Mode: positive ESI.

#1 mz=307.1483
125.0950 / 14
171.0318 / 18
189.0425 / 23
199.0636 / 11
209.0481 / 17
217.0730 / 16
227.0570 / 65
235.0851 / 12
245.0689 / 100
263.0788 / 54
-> Probably not a sample metabolite as such: calcium adduct ion, CaC12H29NO3S+. Estimated probability 0.56. Eluted at 5.7 min.

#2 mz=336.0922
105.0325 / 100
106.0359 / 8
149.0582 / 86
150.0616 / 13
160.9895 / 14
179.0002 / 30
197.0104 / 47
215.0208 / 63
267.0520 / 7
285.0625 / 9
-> Probably not a sample metabolite as such: calcium adduct ion, CaC11H22NO8+. Estimated probability 0.53. Eluted at 6.0 min.

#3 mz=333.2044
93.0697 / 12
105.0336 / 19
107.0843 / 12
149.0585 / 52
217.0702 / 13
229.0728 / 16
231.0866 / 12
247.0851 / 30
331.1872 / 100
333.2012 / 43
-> Tentative composition C20H29O4+. A better scan would help confirm this. Eluted at 5.9 min.

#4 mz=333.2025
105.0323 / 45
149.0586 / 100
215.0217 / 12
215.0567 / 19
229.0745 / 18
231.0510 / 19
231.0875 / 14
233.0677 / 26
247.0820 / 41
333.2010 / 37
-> Tentative composition C20H29O4+. A better scan would help confirm this. Eluted at 6.2 min.

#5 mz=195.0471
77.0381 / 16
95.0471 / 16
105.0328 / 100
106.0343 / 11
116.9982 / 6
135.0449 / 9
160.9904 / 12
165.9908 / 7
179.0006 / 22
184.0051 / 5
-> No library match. Candidate ion formulas, none certain: C10H11O2S+ 0.39. Eluted at 6.0 min.

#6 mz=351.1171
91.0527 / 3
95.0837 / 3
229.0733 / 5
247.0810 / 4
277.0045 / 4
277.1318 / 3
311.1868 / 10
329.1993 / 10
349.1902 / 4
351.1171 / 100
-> The ion is C19H20NaO5+. This ion alone may not settle the call. Eluted at 6.3 min.

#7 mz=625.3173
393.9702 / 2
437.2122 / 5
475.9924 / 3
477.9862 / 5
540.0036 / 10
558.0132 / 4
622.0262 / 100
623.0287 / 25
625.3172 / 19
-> Tentative composition C30H50NaO12+. A better scan would help confirm this. Much of the strong signal is not assigned to this ion. Eluted at 5.8 min.

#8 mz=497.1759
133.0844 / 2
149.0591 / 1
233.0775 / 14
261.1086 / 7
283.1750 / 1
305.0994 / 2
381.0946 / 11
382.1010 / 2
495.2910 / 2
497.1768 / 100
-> Ion C25H30NaO9+, likely [M+Na]+ of C25H30O9; structure open. Likely class: Benzene and substituted derivatives. Estimated probability 0.88. Eluted at 5.6 min.
Annotated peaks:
- 133.0844 C6H13O3+
- 233.0775 C11H14NaO4+
- 261.1086 C13H18NaO4+
- 381.0946 C19H18NaO7+
- 497.1768 C25H30NaO9+ precursor

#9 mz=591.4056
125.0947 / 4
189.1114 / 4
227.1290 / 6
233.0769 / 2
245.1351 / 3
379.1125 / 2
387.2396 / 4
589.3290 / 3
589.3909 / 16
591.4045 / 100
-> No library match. Candidate ion formulas, none certain: C31H60O8P+ 0.11. Eluted at 5.7 min.

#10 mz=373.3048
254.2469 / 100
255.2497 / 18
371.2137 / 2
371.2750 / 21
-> Likely CCCCCCCCCCCCCC(=O)NCCN(CCO)CC(=O)O or a close isomer (C20H40N2O4, [M+H]+). Likely class: Carboxylic acids and derivatives. Estimated probability 0.72. Eluted at 5.7 min.
Ranked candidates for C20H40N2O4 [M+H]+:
- CCCCCCCCCCCCCC(=O)NCCN(CCO)CC(=O)O: 0.72
- not listed: 0.28
Annotated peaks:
- 254.2469 C16H32NO+

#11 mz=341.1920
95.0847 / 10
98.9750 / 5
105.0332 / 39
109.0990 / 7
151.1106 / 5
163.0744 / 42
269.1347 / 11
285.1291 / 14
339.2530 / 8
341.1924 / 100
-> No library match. Candidate ion formulas, none certain: C13H29N2O8+ 0.09; C16H30NaO6+ 0.08. Mass differences fit C4H8 to 285.1291. Eluted at 5.9 min.

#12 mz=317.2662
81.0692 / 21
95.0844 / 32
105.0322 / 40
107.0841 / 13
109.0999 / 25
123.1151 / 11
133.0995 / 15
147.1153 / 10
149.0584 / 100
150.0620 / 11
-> Tentative composition C18H37O4+. A better scan would help confirm this. Eluted at 6.2 min.

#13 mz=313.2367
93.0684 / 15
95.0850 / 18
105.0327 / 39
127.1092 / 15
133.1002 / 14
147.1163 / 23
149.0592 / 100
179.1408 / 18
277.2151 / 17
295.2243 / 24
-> The ion is C18H33O4+. A better scan would help confirm this. Estimated probability 0.96. Eluted at 5.9 min.
Annotated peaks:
- 93.0684 C7H9+
- 95.0850 C7H11+
- 105.0327 C7H5O+
- 133.1002 C10H13+
- 147.1163 C11H15+
- 149.0592 C9H9O2+
- 277.2151 C18H29O2+
- 295.2243 C18H31O3+

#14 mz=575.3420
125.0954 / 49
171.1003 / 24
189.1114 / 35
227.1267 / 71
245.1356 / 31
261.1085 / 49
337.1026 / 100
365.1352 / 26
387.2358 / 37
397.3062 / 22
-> Tentative composition C29H51O11+. Estimated probability 0.72. Eluted at 5.7 min.
Annotated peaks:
- 125.0954 C8H13O+
- 171.1003 C9H15O3+
- 189.1114 C9H17O4+
- 227.1267 C12H19O4+
- 245.1356 C19H17+
- 387.2358 C20H35O7+
- 397.3062 C27H41O2+

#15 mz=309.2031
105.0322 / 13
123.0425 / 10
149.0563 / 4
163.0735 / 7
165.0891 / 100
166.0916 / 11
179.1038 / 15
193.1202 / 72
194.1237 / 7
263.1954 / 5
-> Tentative composition C18H29O4+. A better scan would help confirm this. Much of the strong signal is not assigned to this ion. Eluted at 6.4 min.

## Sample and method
Organism: Homo sapiens
Acquired on: impact
Material: Urine
Method: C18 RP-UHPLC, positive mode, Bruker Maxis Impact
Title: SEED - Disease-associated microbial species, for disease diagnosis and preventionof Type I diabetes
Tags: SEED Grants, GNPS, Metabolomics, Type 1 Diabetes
